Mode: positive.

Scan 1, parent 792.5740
184.0731=100 C5H15NO4P+,
92.1048=6,
86.0969=5 C5H12N+,
185.0777=4,
375.7256=4,
493.0017=4,
601.0110=3
Assignment: Probably PC 34:1;O2, C42H82NO10P, as [M+H]+. Estimated probability 0.89. Retention 2.1 min. CE 30.

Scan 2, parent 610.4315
151.0754=100 C9H11O2+,
92.1028=44,
83.0861=12 C6H11+,
66.9450=9,
398.4534=9
Assignment: Tentative composition C34H60NO8+. Likely class: Prenol lipids. Estimated probability 0.51. Retention 2.1 min. CE 30.

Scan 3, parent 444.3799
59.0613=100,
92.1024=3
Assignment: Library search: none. Tentative formulas, best first: C24H50N3O4+ 0.50. The first would be C24H49N3O4 as [M+H]+. Retention 2.2 min. CE 30.

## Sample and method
Organism: Homo sapiens
MS platform: Thermo Q Exactive Orbitrap
Study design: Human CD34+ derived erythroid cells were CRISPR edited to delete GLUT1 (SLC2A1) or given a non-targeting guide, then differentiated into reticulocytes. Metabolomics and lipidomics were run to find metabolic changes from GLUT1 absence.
Method: lipidomics, positive mode
Material: cultured CD34+-derived reticulocytes
Extract: MeOH:MeCN:H2O (5:3:2)
Title: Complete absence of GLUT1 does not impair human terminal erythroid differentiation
